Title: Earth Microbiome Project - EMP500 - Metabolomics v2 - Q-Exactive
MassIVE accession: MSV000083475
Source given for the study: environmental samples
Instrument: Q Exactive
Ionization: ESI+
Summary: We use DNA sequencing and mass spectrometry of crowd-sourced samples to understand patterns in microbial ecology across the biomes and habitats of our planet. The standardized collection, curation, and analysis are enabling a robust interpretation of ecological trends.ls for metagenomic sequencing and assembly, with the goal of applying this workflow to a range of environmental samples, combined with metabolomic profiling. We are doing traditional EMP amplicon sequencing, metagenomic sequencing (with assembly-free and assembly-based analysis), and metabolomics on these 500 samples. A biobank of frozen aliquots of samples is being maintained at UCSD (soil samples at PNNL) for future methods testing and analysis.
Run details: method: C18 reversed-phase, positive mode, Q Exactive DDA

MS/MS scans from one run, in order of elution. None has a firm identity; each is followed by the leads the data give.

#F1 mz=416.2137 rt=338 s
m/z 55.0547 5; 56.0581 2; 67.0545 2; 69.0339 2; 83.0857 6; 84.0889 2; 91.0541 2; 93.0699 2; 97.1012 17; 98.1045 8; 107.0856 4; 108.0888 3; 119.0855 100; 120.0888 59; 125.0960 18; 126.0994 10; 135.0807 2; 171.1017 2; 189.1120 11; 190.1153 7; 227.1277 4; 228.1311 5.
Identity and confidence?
Small ions: 125.0960 C8H13O+, 119.0855 C9H11+, 97.1012 C7H13+, 83.0857 C6H11+. No confident formula. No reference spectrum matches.

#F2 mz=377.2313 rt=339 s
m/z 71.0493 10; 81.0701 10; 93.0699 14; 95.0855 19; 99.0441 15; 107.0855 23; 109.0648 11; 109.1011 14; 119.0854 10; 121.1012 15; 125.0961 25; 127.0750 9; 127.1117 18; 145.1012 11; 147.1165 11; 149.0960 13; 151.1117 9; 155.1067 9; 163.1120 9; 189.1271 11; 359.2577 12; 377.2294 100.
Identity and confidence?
Small ions: 163.1120 C11H15O+, 155.1067 C9H15O2+, 151.1117 C10H15O+, 149.0960 C10H13O+, 147.1165 C11H15+, 145.1012 C11H13+, 127.1117 C8H15O+, 127.0750 C7H11O2+, 125.0961 C8H13O+, 119.0854 C9H11+, 109.1011 C8H13+, 109.0648 C7H9O+, 107.0855 C8H11+, 99.0441 C5H7O2+, 95.0855 C7H11+, 93.0699 C7H9+, 81.0701 C6H9+, 71.0493 C4H7O+. Ranked ion formulas (unconfirmed): C22H33O5+ 0.41. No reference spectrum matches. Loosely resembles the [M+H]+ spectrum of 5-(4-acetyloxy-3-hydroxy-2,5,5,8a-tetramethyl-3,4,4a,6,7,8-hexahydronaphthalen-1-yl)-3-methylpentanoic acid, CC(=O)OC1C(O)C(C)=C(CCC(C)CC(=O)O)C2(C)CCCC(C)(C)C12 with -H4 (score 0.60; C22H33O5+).

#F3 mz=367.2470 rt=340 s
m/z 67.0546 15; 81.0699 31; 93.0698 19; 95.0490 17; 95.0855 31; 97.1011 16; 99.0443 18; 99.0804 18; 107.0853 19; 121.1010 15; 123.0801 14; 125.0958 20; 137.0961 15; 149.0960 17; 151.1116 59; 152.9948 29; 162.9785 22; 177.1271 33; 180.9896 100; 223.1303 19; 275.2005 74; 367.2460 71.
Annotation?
Ion C21H35O5+, likely [M+H]+ of C21H34O5; structure open.
Peak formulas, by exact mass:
- 367.2460 C21H35O5+ (precursor)
- 275.2005 C18H27O2+
- 177.1271 C12H17O+
- 151.1116 C10H15O+
- 149.0960 C10H13O+
- 137.0961 C9H13O+
- 125.0958 C8H13O+
- 123.0801 C8H11O+
- 107.0853 C8H11+
- 99.0804 C6H11O+
- 99.0443 C5H7O2+
- 97.1011 C7H13+
- 95.0855 C7H11+
- 95.0490 C6H7O+
- 93.0698 C7H9+
- 81.0699 C6H9+
- 67.0546 C5H7+

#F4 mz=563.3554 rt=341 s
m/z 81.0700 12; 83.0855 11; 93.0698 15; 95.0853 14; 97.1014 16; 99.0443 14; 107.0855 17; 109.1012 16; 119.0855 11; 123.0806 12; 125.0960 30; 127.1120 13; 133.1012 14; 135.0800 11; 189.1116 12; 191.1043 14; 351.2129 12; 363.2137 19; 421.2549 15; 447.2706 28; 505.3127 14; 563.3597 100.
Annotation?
Small ions: 135.0800 C9H11O+, 133.1012 C10H13+, 127.1120 C8H15O+, 125.0960 C8H13O+, 123.0806 C8H11O+, 119.0855 C9H11+, 109.1012 C8H13+, 107.0855 C8H11+, 99.0443 C5H7O2+, 97.1014 C7H13+, 95.0853 C7H11+, 93.0698 C7H9+, 83.0855 C6H11+, 81.0700 C6H9+. Ranked ion formulas (unconfirmed): C30H52NaO8+ 0.11. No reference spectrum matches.

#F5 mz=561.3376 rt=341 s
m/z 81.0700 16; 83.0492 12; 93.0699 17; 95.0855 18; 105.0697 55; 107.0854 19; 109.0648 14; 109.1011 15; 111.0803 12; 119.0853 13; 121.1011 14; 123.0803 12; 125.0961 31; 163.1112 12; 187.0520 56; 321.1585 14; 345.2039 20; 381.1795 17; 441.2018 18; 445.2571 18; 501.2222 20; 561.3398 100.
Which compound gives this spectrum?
Best ion formula, uncertain: C30H50NaO8+. A better scan would help confirm this.
Peak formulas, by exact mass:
- 561.3398 C30H50NaO8+ (precursor)
- 445.2571 C24H38NaO6+
- 345.2039 C19H30NaO4+
- 163.1112 C11H15O+
- 125.0961 C8H13O+
- 123.0803 C8H11O+
- 119.0853 C9H11+
- 111.0803 C7H11O+
- 109.1011 C8H13+
- 109.0648 C7H9O+
- 107.0854 C8H11+
- 105.0697 C8H9+
- 95.0855 C7H11+
- 93.0699 C7H9+
- 83.0492 C5H7O+
- 81.0700 C6H9+

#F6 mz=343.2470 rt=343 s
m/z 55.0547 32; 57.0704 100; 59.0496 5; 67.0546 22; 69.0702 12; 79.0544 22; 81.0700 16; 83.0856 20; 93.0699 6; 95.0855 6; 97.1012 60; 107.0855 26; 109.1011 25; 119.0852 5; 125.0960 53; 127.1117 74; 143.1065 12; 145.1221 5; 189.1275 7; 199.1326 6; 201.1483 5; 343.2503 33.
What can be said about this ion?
Best ion formula, uncertain: C19H35O5+.
Peak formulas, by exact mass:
- 343.2503 C19H35O5+ (precursor)
- 201.1483 C11H21O3+
- 199.1326 C11H19O3+
- 145.1221 C8H17O2+
- 143.1065 C8H15O2+
- 127.1117 C8H15O+
- 125.0960 C8H13O+
- 119.0852 C9H11+
- 109.1011 C8H13+
- 107.0855 C8H11+
- 97.1012 C7H13+
- 95.0855 C7H11+
- 93.0699 C7H9+
- 83.0856 C6H11+
- 81.0700 C6H9+
- 79.0544 C6H7+
- 69.0702 C5H9+
- 67.0546 C5H7+
- 59.0496 C3H7O+
- 57.0704 C4H9+
- 55.0547 C4H7+

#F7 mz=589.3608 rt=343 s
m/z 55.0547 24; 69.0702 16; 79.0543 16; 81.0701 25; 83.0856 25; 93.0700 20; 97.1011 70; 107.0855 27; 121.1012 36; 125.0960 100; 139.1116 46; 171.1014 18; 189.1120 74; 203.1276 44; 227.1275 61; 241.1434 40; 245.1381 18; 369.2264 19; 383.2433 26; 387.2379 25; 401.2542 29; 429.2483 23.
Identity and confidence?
Best ion formula, uncertain: C30H53O11+.
Peak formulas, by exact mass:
- 429.2483 C22H37O8+
- 401.2542 C21H37O7+
- 387.2379 C20H35O7+
- 383.2433 C21H35O6+
- 369.2264 C20H33O6+
- 245.1381 C12H21O5+
- 241.1434 C13H21O4+
- 227.1275 C12H19O4+
- 203.1276 C10H19O4+
- 189.1120 C9H17O4+
- 171.1014 C9H15O3+
- 139.1116 C9H15O+
- 125.0960 C8H13O+
- 107.0855 C8H11+
- 97.1011 C7H13+
- 93.0700 C7H9+
- 83.0856 C6H11+
- 81.0701 C6H9+
- 79.0543 C6H7+
- 69.0702 C5H9+
- 55.0547 C4H7+

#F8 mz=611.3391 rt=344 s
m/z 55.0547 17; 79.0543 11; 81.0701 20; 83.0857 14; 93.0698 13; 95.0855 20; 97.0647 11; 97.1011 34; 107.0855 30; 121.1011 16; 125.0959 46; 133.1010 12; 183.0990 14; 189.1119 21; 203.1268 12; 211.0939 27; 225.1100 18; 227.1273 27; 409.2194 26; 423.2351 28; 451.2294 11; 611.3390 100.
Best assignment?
Small ions: 133.1010 C10H13+, 125.0959 C8H13O+, 107.0855 C8H11+, 97.1011 C7H13+, 97.0647 C6H9O+, 95.0855 C7H11+, 93.0698 C7H9+, 83.0857 C6H11+, 81.0701 C6H9+, 79.0543 C6H7+, 55.0547 C4H7+. No confident formula. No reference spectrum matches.

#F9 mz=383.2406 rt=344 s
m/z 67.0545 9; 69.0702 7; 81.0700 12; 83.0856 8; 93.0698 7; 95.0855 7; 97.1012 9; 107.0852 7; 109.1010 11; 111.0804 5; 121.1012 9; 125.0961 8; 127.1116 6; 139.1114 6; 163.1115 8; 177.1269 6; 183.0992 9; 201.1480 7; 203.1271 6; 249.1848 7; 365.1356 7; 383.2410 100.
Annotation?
Best ion formula, uncertain: C19H36NaO6+.
Peak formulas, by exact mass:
- 383.2410 C19H36NaO6+ (precursor)
- 249.1848 C16H25O2+
- 203.1271 C10H19O4+
- 201.1480 C11H21O3+
- 183.0992 C8H16NaO3+
- 177.1269 C12H17O+
- 163.1115 C11H15O+
- 139.1114 C9H15O+
- 127.1116 C8H15O+
- 125.0961 C8H13O+
- 111.0804 C7H11O+
- 109.1010 C8H13+
- 107.0852 C8H11+
- 97.1012 C7H13+
- 95.0855 C7H11+
- 93.0698 C7H9+
- 83.0856 C6H11+
- 81.0700 C6H9+
- 69.0702 C5H9+
- 67.0545 C5H7+

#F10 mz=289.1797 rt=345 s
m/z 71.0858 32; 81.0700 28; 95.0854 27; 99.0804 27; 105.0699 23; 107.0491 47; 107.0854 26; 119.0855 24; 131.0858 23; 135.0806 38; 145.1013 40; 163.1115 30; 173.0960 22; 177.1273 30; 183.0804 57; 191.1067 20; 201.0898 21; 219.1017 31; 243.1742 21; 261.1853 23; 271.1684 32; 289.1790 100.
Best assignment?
Composition C18H25O3+; not identified further.
Peak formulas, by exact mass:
- 289.1790 C18H25O3+ (precursor)
- 271.1684 C18H23O2+
- 261.1853 C17H25O2+
- 243.1742 C17H23O+
- 219.1017 C13H15O3+
- 191.1067 C12H15O2+
- 177.1273 C12H17O+
- 173.0960 C12H13O+
- 163.1115 C11H15O+
- 145.1013 C11H13+
- 135.0806 C9H11O+
- 131.0858 C10H11+
- 119.0855 C9H11+
- 107.0854 C8H11+
- 107.0491 C7H7O+
- 105.0699 C8H9+
- 99.0804 C6H11O+
- 95.0854 C7H11+
- 81.0700 C6H9+
- 71.0858 C5H11+

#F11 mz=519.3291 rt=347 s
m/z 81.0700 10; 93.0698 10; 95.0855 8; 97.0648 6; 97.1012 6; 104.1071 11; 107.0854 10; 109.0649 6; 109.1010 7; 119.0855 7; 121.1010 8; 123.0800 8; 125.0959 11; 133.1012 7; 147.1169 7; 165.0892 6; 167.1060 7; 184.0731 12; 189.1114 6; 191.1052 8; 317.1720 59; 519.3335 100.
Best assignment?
Small ions: 147.1169 C11H15+, 133.1012 C10H13+, 125.0959 C8H13O+, 123.0800 C8H11O+, 119.0855 C9H11+, 109.1010 C8H13+, 109.0649 C7H9O+, 107.0854 C8H11+, 104.1071 C5H14NO+, 97.1012 C7H13+, 97.0648 C6H9O+, 95.0855 C7H11+, 93.0698 C7H9+, 81.0700 C6H9+. Often a marker: 104.1071 (choline); isomers are possible. No confident formula. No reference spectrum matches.

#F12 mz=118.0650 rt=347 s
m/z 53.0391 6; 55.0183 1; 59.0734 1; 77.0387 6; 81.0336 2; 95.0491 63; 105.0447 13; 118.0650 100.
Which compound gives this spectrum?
Best ion formula, uncertain: C8H8N+.

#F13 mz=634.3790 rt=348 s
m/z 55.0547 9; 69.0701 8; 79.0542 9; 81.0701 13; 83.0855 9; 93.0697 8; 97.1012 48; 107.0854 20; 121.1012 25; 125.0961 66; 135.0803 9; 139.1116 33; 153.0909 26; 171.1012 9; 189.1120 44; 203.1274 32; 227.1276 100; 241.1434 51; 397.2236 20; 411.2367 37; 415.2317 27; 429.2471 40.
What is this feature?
Best ion formula, uncertain: C31H56NO12+.
Peak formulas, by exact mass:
- 429.2471 C22H37O8+
- 415.2317 C21H35O8+
- 411.2367 C22H35O7+
- 241.1434 C13H21O4+
- 227.1276 C12H19O4+
- 203.1274 C10H19O4+
- 189.1120 C9H17O4+
- 171.1012 C9H15O3+
- 153.0909 C9H13O2+
- 139.1116 C9H15O+
- 135.0803 C9H11O+
- 125.0961 C8H13O+
- 107.0854 C8H11+
- 97.1012 C7H13+
- 93.0697 C7H9+
- 83.0855 C6H11+
- 81.0701 C6H9+
- 79.0542 C6H7+
- 69.0701 C5H9+
- 55.0547 C4H7+

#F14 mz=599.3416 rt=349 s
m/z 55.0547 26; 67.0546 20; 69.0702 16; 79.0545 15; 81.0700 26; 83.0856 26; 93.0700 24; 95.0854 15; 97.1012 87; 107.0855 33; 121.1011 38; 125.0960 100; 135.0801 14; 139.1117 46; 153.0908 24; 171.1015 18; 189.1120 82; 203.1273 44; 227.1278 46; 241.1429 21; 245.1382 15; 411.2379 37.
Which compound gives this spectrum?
Best ion formula, uncertain: C31H51O11+.
Peak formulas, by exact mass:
- 411.2379 C22H35O7+
- 245.1382 C12H21O5+
- 241.1429 C13H21O4+
- 227.1278 C12H19O4+
- 203.1273 C10H19O4+
- 189.1120 C9H17O4+
- 171.1015 C9H15O3+
- 153.0908 C9H13O2+
- 139.1117 C9H15O+
- 135.0801 C9H11O+
- 125.0960 C8H13O+
- 107.0855 C8H11+
- 97.1012 C7H13+
- 95.0854 C7H11+
- 93.0700 C7H9+
- 83.0856 C6H11+
- 81.0700 C6H9+
- 79.0545 C6H7+
- 69.0702 C5H9+
- 67.0546 C5H7+
- 55.0547 C4H7+

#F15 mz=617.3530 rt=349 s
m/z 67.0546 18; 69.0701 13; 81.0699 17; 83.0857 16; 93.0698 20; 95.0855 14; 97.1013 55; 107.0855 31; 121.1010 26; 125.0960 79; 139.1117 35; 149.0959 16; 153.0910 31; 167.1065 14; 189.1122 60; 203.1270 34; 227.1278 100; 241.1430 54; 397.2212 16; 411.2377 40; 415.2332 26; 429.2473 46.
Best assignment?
Best ion formula, uncertain: C31H53O12+.
Peak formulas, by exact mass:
- 429.2473 C22H37O8+
- 415.2332 C21H35O8+
- 411.2377 C22H35O7+
- 397.2212 C21H33O7+
- 241.1430 C13H21O4+
- 227.1278 C12H19O4+
- 203.1270 C10H19O4+
- 189.1122 C9H17O4+
- 167.1065 C10H15O2+
- 153.0910 C9H13O2+
- 149.0959 C10H13O+
- 139.1117 C9H15O+
- 125.0960 C8H13O+
- 107.0855 C8H11+
- 97.1013 C7H13+
- 95.0855 C7H11+
- 93.0698 C7H9+
- 83.0857 C6H11+
- 81.0699 C6H9+
- 69.0701 C5H9+
- 67.0546 C5H7+

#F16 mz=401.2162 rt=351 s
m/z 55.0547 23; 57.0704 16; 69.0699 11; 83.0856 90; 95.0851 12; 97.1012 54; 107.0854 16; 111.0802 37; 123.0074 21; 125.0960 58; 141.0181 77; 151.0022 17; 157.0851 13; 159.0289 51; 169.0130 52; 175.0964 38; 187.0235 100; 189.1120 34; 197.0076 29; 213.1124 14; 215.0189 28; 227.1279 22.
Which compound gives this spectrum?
Ranked ion formulas (unconfirmed): C20H33O8+ 0.57. Top candidate: [M+H]+ of C20H32O8. If C20H33O8+: assigned ions: 227.1279 C12H19O4+, 215.0189 C8H7O7+, 213.1124 C11H17O4+, 197.0076 C8H5O6+, 189.1120 C9H17O4+, 187.0235 C7H7O6+, 175.0964 C8H15O4+, 169.0130 C7H5O5+, 159.0289 C6H7O5+, 157.0851 C8H13O3+, 141.0181 C6H5O4+, 125.0960 C8H13O+, 111.0802 C7H11O+, 107.0854 C8H11+, 97.1012 C7H13+, 95.0851 C7H11+, 83.0856 C6H11+, 69.0699 C5H9+, 57.0704 C4H9+, 55.0547 C4H7+. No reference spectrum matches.

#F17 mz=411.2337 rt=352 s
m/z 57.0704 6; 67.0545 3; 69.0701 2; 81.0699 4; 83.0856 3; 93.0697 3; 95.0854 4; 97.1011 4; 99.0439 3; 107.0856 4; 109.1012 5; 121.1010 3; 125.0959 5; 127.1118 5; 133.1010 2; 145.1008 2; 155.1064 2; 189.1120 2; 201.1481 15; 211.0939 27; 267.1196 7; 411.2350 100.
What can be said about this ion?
Best ion formula, uncertain: C20H36NaO7+.
Peak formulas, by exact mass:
- 411.2350 C20H36NaO7+ (precursor)
- 267.1196 C12H20NaO5+
- 211.0939 C9H16NaO4+
- 201.1481 C11H21O3+
- 189.1120 C9H17O4+
- 155.1064 C9H15O2+
- 145.1008 C11H13+
- 133.1010 C10H13+
- 127.1118 C8H15O+
- 125.0959 C8H13O+
- 109.1012 C8H13+
- 107.0856 C8H11+
- 99.0439 C5H7O2+
- 97.1011 C7H13+
- 95.0854 C7H11+
- 93.0697 C7H9+
- 83.0856 C6H11+
- 81.0699 C6H9+
- 69.0701 C5H9+
- 67.0545 C5H7+
- 57.0704 C4H9+

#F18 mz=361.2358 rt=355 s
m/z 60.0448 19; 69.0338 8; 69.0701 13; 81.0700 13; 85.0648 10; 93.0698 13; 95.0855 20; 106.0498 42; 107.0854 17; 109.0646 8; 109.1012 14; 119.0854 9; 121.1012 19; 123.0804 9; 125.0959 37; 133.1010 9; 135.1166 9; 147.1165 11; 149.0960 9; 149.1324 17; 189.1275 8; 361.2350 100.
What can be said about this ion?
Small ions: 149.1324 C11H17+, 149.0960 C10H13O+, 147.1165 C11H15+, 135.1166 C10H15+, 133.1010 C10H13+, 125.0959 C8H13O+, 123.0804 C8H11O+, 119.0854 C9H11+, 109.1012 C8H13+, 109.0646 C7H9O+, 107.0854 C8H11+, 106.0498 C3H8NO3+, 95.0855 C7H11+, 93.0698 C7H9+, 85.0648 C5H9O+, 81.0700 C6H9+, 69.0701 C5H9+, 69.0338 C4H5O+, 60.0448 C2H6NO+. No confident formula. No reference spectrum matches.

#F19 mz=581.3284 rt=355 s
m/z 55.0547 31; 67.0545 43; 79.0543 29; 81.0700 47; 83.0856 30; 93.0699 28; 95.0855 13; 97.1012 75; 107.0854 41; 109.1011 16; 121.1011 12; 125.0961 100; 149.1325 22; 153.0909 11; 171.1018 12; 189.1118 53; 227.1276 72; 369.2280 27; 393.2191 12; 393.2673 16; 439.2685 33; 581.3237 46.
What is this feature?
Ion C29H50NaO10+, likely [M+Na]+ of C29H50O10; structure open. This ion alone may not settle the call.
Peak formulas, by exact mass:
- 581.3237 C29H50NaO10+ (precursor)
- 439.2685 C24H39O7+
- 369.2280 C20H33O6+
- 227.1276 C12H19O4+
- 189.1118 C9H17O4+
- 171.1018 C9H15O3+
- 153.0909 C9H13O2+
- 149.1325 C11H17+
- 125.0961 C8H13O+
- 109.1011 C8H13+
- 107.0854 C8H11+
- 97.1012 C7H13+
- 95.0855 C7H11+
- 93.0699 C7H9+
- 83.0856 C6H11+
- 81.0700 C6H9+
- 79.0543 C6H7+
- 67.0545 C5H7+
- 55.0547 C4H7+

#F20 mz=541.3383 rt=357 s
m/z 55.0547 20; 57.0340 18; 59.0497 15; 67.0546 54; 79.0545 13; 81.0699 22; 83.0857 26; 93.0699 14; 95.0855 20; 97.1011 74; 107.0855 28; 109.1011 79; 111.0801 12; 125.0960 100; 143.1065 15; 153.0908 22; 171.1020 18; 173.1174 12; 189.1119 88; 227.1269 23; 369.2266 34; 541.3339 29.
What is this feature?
Best ion formula, uncertain: C29H49O9+. This ion alone may not settle the call.
Peak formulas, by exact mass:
- 541.3339 C29H49O9+ (precursor)
- 369.2266 C20H33O6+
- 227.1269 C12H19O4+
- 189.1119 C9H17O4+
- 173.1174 C9H17O3+
- 171.1020 C9H15O3+
- 153.0908 C9H13O2+
- 143.1065 C8H15O2+
- 125.0960 C8H13O+
- 111.0801 C7H11O+
- 109.1011 C8H13+
- 107.0855 C8H11+
- 97.1011 C7H13+
- 95.0855 C7H11+
- 93.0699 C7H9+
- 83.0857 C6H11+
- 81.0699 C6H9+
- 79.0545 C6H7+
- 67.0546 C5H7+
- 59.0497 C3H7O+
- 57.0340 C3H5O+
- 55.0547 C4H7+

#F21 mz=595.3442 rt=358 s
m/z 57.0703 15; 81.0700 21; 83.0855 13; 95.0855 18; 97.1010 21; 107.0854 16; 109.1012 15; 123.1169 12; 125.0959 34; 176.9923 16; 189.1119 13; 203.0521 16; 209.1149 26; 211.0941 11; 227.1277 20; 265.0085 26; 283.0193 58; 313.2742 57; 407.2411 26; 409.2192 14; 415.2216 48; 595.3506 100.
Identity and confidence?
Small ions: 125.0959 C8H13O+, 123.1169 C9H15+, 109.1012 C8H13+, 107.0854 C8H11+, 97.1010 C7H13+, 95.0855 C7H11+, 83.0855 C6H11+, 81.0700 C6H9+, 57.0703 C4H9+. No confident formula. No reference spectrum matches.

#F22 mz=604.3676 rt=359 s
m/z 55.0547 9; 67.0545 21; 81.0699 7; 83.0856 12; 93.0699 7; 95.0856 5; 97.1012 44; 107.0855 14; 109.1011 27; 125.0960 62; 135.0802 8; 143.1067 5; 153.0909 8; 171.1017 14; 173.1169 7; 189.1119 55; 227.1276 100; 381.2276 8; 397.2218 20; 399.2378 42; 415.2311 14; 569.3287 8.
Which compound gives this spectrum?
Best ion formula, uncertain: C30H54NO11+.
Peak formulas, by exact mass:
- 415.2311 C21H35O8+
- 399.2378 C21H35O7+
- 397.2218 C21H33O7+
- 381.2276 C21H33O6+
- 227.1276 C12H19O4+
- 189.1119 C9H17O4+
- 173.1169 C9H17O3+
- 171.1017 C9H15O3+
- 153.0909 C9H13O2+
- 143.1067 C8H15O2+
- 135.0802 C9H11O+
- 125.0960 C8H13O+
- 109.1011 C8H13+
- 107.0855 C8H11+
- 97.1012 C7H13+
- 95.0856 C7H11+
- 93.0699 C7H9+
- 83.0856 C6H11+
- 81.0699 C6H9+
- 67.0545 C5H7+
- 55.0547 C4H7+
